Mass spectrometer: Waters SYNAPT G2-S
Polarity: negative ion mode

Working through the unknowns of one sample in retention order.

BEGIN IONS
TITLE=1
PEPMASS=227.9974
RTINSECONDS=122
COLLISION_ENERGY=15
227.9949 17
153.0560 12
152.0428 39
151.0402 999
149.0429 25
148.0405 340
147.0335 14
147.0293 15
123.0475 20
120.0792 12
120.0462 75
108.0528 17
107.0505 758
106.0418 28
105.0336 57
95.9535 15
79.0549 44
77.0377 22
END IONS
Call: Best ion formula, uncertain: C8H6NO5S-. A better scan would help confirm this. Much of the strong signal is not assigned to this ion.

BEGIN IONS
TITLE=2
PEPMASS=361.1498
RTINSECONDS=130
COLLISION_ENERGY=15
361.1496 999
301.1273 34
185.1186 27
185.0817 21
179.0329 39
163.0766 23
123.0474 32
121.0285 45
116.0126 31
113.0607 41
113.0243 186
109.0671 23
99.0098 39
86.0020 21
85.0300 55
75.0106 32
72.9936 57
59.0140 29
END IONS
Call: Best ion formula, uncertain: C16H25O9-. (p = 0.63).
Peak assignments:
59.0140 = C2H3O2-
72.9936 = C2HO3-
85.0300 = C4H5O2-
99.0098 = C4H3O3-
109.0671 = C7H9O-
113.0243 = C5H5O3-
113.0607 = C6H9O2-
121.0285 = C7H5O2-
163.0766 = C10H11O2- (loss of C6H14O7)
185.0817 = C9H13O4- (loss of C7H12O5)
185.1186 = C10H17O3- (loss of C6H8O6)
301.1273 = C14H21O7- (loss of C2H4O2)
361.1496 = C16H25O9- precursor

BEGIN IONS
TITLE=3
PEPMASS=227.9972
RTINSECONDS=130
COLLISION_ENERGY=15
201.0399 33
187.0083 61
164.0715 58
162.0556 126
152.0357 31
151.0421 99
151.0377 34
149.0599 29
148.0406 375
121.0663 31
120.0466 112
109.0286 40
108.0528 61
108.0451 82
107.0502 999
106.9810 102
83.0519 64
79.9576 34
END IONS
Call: Best ion formula, uncertain: C8H6NO5S-.

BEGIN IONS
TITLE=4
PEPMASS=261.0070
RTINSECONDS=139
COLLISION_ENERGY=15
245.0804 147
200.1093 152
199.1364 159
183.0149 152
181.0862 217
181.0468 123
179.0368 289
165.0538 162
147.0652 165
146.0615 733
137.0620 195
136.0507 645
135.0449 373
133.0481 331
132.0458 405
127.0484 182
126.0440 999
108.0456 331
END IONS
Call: Best ion formula, uncertain: C9H9O7S-. Much of the strong signal is not assigned to this ion.

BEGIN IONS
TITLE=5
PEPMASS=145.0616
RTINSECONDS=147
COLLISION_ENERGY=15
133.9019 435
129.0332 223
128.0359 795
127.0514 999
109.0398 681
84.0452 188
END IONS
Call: Likely formula C5H10N2O3 ([M-H]-, ion C5H9N2O3-). A better scan would help confirm this. (p = 0.86).
Peak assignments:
84.0452 = C4H6NO- (loss of CH3NO2)
109.0398 = C5H5N2O- (loss of 2 H2O)
127.0514 = C5H7N2O2- (loss of H2O)
128.0359 = C5H6NO3- (loss of NH3)
Structure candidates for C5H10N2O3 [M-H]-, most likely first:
Glutamine, NC(=O)CCC(N)C(=O)O, p=30%
Ala-gly, CC(N)C(=O)NCC(=O)O, p=7%
something else, p=63%

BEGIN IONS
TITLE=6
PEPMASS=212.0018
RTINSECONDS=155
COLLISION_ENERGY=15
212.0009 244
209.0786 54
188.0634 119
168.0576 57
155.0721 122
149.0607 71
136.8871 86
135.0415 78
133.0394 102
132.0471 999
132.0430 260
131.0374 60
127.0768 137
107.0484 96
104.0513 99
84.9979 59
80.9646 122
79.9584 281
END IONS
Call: Best ion formula, uncertain: C8H6NO4S-. Much of the strong signal is not assigned to this ion.

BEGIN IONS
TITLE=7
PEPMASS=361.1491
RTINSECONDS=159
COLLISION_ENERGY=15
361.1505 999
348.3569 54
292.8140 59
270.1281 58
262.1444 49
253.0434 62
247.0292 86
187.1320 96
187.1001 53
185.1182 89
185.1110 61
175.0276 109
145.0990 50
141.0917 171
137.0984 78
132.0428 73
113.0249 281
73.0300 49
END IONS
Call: Best ion formula, uncertain: C16H25O9-. A better scan would help confirm this.

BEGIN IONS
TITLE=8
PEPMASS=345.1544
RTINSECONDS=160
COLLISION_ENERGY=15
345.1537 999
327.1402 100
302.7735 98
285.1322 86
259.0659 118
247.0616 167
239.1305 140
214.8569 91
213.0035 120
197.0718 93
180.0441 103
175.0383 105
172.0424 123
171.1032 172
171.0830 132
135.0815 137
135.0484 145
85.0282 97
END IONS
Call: Ion formula C16H25O8-; adduct and structure open. A better scan would help confirm this.

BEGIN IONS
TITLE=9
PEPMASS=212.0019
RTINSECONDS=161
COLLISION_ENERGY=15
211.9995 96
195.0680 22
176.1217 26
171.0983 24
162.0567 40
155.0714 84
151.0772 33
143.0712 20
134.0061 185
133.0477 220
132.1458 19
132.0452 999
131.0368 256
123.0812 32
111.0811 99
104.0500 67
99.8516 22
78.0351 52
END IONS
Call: Likely formula C8H7NO4S ([M-H]-, ion C8H6NO4S-). A better scan would help confirm this. (p = 0.75).
Peak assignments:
78.0351 = C5H4N- (loss of C3H2O4S)
104.0500 = C7H6N- (loss of CO4S)
132.0452 = C8H6NO- (loss of SO3)
134.0061 = C7H4NS- (loss of CH2O4)

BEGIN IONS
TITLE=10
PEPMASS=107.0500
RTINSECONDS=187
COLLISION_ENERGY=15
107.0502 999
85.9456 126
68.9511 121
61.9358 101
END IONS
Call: Best ion formula, uncertain: C7H7O-.

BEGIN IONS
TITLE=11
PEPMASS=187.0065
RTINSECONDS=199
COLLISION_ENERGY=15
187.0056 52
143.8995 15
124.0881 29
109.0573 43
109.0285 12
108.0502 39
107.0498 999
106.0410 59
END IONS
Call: Tentatively p-Cresol sulfate, Cc1ccc(OS(=O)(=O)O)cc1 (C7H8O4S, [M-H]-). (p = 0.70).
Peak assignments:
107.0498 = C7H7O- (loss of SO3)
187.0056 = C7H7O4S- precursor
Structure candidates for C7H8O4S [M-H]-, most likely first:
p-Cresol sulfate, Cc1ccc(OS(=O)(=O)O)cc1, p=70%
o-cresol sulfate, Cc1ccccc1OS(=O)(=O)O, p=5%
something else, p=25%

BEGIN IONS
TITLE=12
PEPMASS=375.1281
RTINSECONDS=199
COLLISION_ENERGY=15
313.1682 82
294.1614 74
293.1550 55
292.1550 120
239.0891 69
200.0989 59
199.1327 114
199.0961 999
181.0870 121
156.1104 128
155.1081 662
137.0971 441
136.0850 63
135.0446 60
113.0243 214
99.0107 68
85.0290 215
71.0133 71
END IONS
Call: Best ion formula, uncertain: C16H23O10-. A better scan would help confirm this. (p = 0.80).
Peak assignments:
71.0133 = C3H3O2-
85.0290 = C4H5O2-
113.0243 = C5H5O3-
135.0446 = C8H7O2-
137.0971 = C9H13O-
155.1081 = C9H15O2-
181.0870 = C10H13O3- (loss of C6H10O7)
199.0961 = C10H15O4- (loss of C6H8O6)
199.1327 = C11H19O3- (loss of C5H4O7)

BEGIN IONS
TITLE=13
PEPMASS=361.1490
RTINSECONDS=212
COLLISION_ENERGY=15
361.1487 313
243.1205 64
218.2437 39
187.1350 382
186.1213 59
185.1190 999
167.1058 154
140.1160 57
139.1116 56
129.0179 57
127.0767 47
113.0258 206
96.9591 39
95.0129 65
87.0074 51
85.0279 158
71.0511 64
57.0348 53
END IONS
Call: Best ion formula, uncertain: C16H25O9-. (p = 0.60).
Peak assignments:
57.0348 = C3H5O-
71.0511 = C4H7O-
95.0129 = C5H3O2-
113.0258 = C5H5O3-
127.0767 = C7H11O2-
139.1116 = C9H15O-
185.1190 = C10H17O3- (loss of C6H8O6)
187.1350 = C10H19O3- (loss of C6H6O6)
361.1487 = C16H25O9- precursor

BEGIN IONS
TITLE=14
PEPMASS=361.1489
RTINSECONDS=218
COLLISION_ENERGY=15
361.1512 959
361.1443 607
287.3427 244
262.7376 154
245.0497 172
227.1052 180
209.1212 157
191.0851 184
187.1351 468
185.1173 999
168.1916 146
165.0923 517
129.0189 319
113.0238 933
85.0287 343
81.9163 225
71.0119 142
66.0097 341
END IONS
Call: Best ion formula, uncertain: C16H25O9-. A better scan would help confirm this. (p = 0.76).
Peak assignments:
85.0287 = C4H5O2-
113.0238 = C5H5O3-
129.0189 = C5H5O4-
165.0923 = C10H13O2- (loss of C6H12O7)
185.1173 = C10H17O3- (loss of C6H8O6)
187.1351 = C10H19O3- (loss of C6H6O6)
361.1512 = C16H25O9- precursor

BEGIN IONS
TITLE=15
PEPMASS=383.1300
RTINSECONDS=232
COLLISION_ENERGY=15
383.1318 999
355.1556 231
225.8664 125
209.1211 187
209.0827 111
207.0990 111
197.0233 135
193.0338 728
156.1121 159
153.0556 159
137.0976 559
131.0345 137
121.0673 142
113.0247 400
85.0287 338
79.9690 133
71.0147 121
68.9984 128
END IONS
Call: Best ion formula, uncertain: C16H24NaO9-. Another ion of the same compound would help confirm this. (p = 0.75).
Peak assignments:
68.9984 = C3HO2-
71.0147 = C3H3O2-
85.0287 = C4H5O2-
113.0247 = C5H5O3-
121.0673 = C8H9O-
131.0345 = C5H7O4-
137.0976 = C9H13O-
153.0556 = C8H9O3-
193.0338 = C4H10NaO7- (loss of C12H14O2)
207.0990 = C10H16NaO3- (loss of C6H8O6)
209.0827 = C11H13O4- (loss of C5H11NaO5)
383.1318 = C16H24NaO9- precursor

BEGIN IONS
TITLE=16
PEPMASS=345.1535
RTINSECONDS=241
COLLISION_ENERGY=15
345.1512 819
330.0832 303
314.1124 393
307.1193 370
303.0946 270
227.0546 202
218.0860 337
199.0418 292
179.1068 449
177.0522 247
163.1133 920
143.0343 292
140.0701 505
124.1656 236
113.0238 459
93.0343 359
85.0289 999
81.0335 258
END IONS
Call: Mass differences fit CH5N to 314.1124.

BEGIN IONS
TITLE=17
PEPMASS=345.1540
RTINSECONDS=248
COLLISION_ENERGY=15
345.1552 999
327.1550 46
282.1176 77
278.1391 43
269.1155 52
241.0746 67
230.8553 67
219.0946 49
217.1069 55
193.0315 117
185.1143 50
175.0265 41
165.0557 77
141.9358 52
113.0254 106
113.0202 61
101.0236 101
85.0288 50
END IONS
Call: Best ion formula, uncertain: C16H25O8-. A better scan would help confirm this.

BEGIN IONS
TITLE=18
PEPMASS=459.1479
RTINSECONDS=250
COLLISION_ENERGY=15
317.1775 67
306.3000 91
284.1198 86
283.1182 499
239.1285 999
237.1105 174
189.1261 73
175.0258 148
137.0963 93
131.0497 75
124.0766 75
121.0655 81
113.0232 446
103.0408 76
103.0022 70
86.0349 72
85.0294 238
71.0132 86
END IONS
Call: Best ion formula, uncertain: C20H27O12-. A better scan would help confirm this. (p = 0.83).
Peak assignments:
71.0132 = C3H3O2-
85.0294 = C4H5O2-
103.0408 = C4H7O3-
113.0232 = C5H5O3-
121.0655 = C8H9O-
131.0497 = C9H7O-
137.0963 = C9H13O-
175.0258 = C6H7O6-
239.1285 = C13H19O4-
283.1182 = C14H19O6- (loss of C6H8O6)

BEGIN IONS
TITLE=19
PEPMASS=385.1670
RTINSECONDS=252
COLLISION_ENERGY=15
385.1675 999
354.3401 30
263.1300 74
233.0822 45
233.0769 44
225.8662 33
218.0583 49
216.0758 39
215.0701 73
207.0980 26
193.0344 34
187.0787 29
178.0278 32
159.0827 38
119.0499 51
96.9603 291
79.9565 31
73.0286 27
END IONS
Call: Likely formula C19H30O6S ([M-H]-, ion C19H29O6S-). Likely class: Steroids and steroid derivatives. A better scan would help confirm this. (p = 0.90).
Peak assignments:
73.0286 = C3H5O2-
96.9603 = HO4S-
119.0499 = C8H7O-
159.0827 = C11H11O-
187.0787 = C9H15O2S- (loss of C10H14O4)
193.0344 = C10H9O2S- (loss of C9H20O4)
233.0822 = C13H13O4- (loss of C6H16O2S)
263.1300 = C15H19O4- (loss of C4H10O2S)
385.1675 = C19H29O6S- precursor
Structure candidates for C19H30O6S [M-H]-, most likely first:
CC12CCC(OS(=O)(=O)O)CC1=CCC1C2CCC2(C)C(O)C(O)CC12, p=9%
CC12CCC3C(CCC4C(O)C(OS(=O)(=O)O)CCC43C)C1CCC2=O, p=7%
11-beta-Hydroxyandrosterone-3-sulfate, CC12CC(O)C3C(CCC4CC(OS(=O)(=O)O)CCC43C)C1CCC2=O, p=7%
CC12CCC(O)CC1=CC(O)C1C2CCC2(C)C(OS(=O)(=O)O)CCC12, p=3%
something else, p=74%

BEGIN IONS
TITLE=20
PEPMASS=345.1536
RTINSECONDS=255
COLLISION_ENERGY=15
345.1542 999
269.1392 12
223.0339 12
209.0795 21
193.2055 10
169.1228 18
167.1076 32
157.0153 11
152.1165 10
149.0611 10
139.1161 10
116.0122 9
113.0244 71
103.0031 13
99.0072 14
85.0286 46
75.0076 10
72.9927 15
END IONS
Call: Best ion formula, uncertain: C16H25O8-. A better scan would help confirm this. (p = 0.81).
Peak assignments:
72.9927 = C2HO3-
75.0076 = C2H3O3-
85.0286 = C4H5O2-
103.0031 = C3H3O4-
113.0244 = C5H5O3-
149.0611 = C9H9O2- (loss of C7H16O6)
157.0153 = C6H5O5- (loss of C10H20O3)
167.1076 = C10H15O2- (loss of C6H10O6)
169.1228 = C10H17O2- (loss of C6H8O6)
269.1392 = C14H21O5- (loss of C2H4O3)
345.1542 = C16H25O8- precursor

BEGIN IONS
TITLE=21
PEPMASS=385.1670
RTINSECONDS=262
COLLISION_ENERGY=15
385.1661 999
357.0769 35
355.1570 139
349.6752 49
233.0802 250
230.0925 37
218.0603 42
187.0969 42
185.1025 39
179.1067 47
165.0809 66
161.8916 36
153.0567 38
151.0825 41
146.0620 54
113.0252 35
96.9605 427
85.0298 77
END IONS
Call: Mass differences fit CH2O to 355.1570.

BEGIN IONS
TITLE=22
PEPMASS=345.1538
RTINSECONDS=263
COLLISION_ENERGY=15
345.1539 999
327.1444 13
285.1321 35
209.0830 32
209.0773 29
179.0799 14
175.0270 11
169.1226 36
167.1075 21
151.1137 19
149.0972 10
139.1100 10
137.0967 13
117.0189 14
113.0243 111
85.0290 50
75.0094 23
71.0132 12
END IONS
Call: Best ion formula, uncertain: C16H25O8-. (p = 0.59).
Peak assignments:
71.0132 = C3H3O2-
75.0094 = C2H3O3-
85.0290 = C4H5O2-
113.0243 = C5H5O3-
117.0189 = C4H5O4-
137.0967 = C9H13O-
149.0972 = C10H13O- (loss of C6H12O7)
151.1137 = C10H15O- (loss of C6H10O7)
167.1075 = C10H15O2- (loss of C6H10O6)
169.1226 = C10H17O2- (loss of C6H8O6)
209.0830 = C11H13O4- (loss of C5H12O4)
285.1321 = C14H21O6- (loss of C2H4O2)
327.1444 = C16H23O7- (loss of H2O)
345.1539 = C16H25O8- precursor

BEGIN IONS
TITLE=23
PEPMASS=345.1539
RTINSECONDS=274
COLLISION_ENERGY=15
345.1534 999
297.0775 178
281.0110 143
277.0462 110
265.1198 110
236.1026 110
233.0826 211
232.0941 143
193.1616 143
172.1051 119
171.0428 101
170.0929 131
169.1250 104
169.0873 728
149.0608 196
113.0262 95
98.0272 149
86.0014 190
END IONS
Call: Likely formula C16H26O8 ([M-H]-, ion C16H25O8-). A better scan would help confirm this. (p = 0.90).
Peak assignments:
149.0608 = C9H9O2- (loss of C7H16O6)
169.0873 = C9H13O3- (loss of C7H12O5)
169.1250 = C10H17O2- (loss of C6H8O6)
193.1616 = C13H21O- (loss of C3H4O7)
233.0826 = C13H13O4- (loss of C3H12O4)
345.1534 = C16H25O8- precursor

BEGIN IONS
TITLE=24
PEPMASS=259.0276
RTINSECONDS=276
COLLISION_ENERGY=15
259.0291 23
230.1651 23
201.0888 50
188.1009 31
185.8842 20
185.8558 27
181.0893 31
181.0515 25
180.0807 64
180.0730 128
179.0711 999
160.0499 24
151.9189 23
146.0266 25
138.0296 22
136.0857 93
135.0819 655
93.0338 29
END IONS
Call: Likely formula C10H12O6S ([M-H]-, ion C10H11O6S-). A better scan would help confirm this. (p = 0.73).
Peak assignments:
135.0819 = C9H11O- (loss of CO5S)
179.0711 = C10H11O3- (loss of SO3)
259.0291 = C10H11O6S- precursor

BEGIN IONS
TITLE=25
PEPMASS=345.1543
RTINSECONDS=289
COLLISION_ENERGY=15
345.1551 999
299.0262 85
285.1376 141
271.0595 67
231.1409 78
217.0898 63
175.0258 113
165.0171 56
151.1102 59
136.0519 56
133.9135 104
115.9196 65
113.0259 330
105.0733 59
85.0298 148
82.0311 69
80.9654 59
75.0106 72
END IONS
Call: Best ion formula, uncertain: C16H25O8-.
